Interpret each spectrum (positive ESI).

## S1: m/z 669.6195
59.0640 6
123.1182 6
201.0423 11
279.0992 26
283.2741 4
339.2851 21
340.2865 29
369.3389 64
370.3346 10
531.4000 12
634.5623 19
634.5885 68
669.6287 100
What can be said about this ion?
Best ion formula, uncertain: C41H82NO5+. The selected precursor is its M+1 isotope peak. RT 8.6 min.

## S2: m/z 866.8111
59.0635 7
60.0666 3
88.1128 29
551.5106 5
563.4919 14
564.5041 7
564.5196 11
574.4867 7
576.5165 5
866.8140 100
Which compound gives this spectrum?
Best ion formula, uncertain: C54H108NO6+. RT 10.4 min.

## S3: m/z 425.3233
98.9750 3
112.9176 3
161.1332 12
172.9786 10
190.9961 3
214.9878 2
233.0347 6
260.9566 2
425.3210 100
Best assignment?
Best ion formula, uncertain: C23H46NaO5+. Another ion of the same compound would help confirm this. RT 3.5 min.

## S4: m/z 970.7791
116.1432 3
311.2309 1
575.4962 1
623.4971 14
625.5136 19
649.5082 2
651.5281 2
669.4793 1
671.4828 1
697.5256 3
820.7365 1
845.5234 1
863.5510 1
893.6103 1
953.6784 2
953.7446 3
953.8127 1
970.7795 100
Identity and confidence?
The ion is C63H104NO6+. A better scan would help confirm this. RT 10.2 min.

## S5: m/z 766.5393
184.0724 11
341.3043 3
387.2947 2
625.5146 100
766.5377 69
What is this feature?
The ion is C43H77NO8P+. RT 6.7 min.

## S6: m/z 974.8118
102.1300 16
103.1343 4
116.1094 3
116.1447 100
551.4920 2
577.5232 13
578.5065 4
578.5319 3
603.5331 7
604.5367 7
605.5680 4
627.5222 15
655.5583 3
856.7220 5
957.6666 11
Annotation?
Best ion formula, uncertain: C63H108NO6+. RT 10.6 min.

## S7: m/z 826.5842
149.0231 2
184.0740 22 C5H15NO4P+
391.2847 9 C24H39O4+
419.3141 7 C26H43O4+
436.3445 4
549.4841 56 C35H65O4+
660.3235 2
678.3544 2
764.4922 2
808.5815 80 C46H83NO8P+ loss of H2O
809.4017 4
809.4935 3
809.5255 6
826.5911 100 C46H85NO9P+ (precursor)
What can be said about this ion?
C46H85NO9P+; most likely C46H84NO9P as [M+H]+. No structure assigned. RT 5.0 min.

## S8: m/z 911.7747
59.0631 7
337.2681 1 C16H37N2O5+
573.4842 2
574.4908 2
575.5068 1 C40H65NO+•
597.4860 6
598.4881 8
599.4995 8
600.5033 11
601.5133 7 C34H69N2O6+
602.5191 11
624.5023 2
626.5122 1 C40H68NO4+
810.5982 2
862.7334 1
880.7388 3 C56H98NO6+ loss of CH5N
894.7272 2
911.7759 100 C57H103N2O6+ (precursor)
What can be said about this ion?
Best ion formula, uncertain: C57H103N2O6+. Another ion of the same compound would help confirm this. RT 10.1 min.

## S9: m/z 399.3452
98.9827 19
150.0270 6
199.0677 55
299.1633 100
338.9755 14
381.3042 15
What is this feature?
Best ion formula, uncertain: C24H47O4+. Some main peaks are unassigned, so the spectrum may be mixed. RT 3.3 min.

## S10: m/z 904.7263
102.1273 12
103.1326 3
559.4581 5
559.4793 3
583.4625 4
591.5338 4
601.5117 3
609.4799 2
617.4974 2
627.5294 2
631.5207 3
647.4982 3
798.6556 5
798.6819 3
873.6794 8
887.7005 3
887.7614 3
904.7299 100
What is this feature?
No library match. No confident formula. Losses from the precursor: NH3 to 887.7005. Fragments with one fitting formula: 102.1273 C6H16N+. RT 9.9 min.

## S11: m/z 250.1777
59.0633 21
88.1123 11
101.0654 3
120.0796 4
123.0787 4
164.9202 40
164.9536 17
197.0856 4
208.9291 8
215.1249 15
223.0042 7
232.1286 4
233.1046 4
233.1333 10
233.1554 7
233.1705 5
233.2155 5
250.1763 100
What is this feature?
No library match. No confident formula. Fragments with one fitting formula: 88.1123 C5H14N+. RT 17.8 min.

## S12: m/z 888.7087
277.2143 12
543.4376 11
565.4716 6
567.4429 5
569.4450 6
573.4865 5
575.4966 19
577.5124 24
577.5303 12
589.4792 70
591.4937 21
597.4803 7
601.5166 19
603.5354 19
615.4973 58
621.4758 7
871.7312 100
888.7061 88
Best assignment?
The ion is C57H94NO6+. RT 9.5 min.

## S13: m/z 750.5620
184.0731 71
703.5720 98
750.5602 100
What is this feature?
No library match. Tentative formulas, best first: C40H81NO9P+ 0.48. RT 5.8 min.

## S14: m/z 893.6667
184.0772 13
783.5654 6
806.5287 15
806.5646 100 C46H81NO8P+ loss of C5H13N
876.6583 7
Which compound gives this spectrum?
C51H94N2O8P+; most likely C51H90NO8P as [M+NH4]+. No structure assigned. RT 6.2 min.

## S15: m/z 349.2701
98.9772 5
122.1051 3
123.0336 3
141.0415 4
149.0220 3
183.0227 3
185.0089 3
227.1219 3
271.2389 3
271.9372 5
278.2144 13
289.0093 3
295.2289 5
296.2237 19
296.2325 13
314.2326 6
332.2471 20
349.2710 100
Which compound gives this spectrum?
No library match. No confident formula. RT 3.8 min.

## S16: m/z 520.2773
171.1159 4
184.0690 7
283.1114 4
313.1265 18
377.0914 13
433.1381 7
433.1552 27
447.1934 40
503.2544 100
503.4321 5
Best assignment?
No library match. Tentative formulas, best first: C33H37F3NO+ 0.15. Losses from the precursor: NH3 to 503.2544. RT 2.1 min.

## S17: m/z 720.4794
184.0726 29 C5H15NO4P+
394.2725 2
449.2972 5
660.2451 12
720.4749 100 C37H71NO10P+ (precursor)
Identity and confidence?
A weak lead: PS 31:1, C37H70NO10P, [M+H]+. RT 3.2 min.

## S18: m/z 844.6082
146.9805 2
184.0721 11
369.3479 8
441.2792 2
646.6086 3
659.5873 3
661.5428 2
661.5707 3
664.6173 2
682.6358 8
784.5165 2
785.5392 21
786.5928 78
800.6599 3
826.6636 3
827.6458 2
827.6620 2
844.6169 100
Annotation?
C48H88NNaO7P+; most likely C48H88NO7P as [M+Na]+. No structure assigned. Likely class: Glycerophospholipids. RT 7.5 min.

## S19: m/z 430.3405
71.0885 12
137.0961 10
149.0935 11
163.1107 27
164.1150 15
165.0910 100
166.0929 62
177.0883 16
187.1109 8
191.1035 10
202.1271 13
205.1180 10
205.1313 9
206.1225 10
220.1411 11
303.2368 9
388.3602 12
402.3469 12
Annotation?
Best ion formula, uncertain: C26H44N3O2+. RT 5.5 min.

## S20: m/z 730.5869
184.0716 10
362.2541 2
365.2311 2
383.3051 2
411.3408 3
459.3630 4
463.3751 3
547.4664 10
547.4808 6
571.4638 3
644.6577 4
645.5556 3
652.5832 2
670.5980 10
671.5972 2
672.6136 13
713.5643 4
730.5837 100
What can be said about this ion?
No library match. No confident formula. Losses from the precursor: NH3 to 713.5643. RT 8.6 min.

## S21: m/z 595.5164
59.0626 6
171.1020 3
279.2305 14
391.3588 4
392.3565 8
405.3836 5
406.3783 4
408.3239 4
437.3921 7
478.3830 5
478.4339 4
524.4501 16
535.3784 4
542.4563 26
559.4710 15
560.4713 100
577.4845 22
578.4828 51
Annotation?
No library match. Tentative formulas, best first: C39H67N2O2+ 0.64. Top candidate: [M+H]+ of C39H66N2O2. Assuming C39H67N2O2+: peaks explained: 408.3239 C28H42NO+, 405.3836 C26H49N2O+, 279.2305 C18H31O2+. RT 3.0 min.

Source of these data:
Sample origin: Homo sapiens
Study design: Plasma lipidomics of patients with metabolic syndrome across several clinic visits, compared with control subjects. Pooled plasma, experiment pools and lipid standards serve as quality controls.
Sample metadata: material: plasma; clinical group: metabolic syndrome; time: visit 3
Title: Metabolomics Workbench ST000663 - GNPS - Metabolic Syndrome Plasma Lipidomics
Keywords: Metabolomics Workbench, ST000663, MS analysis
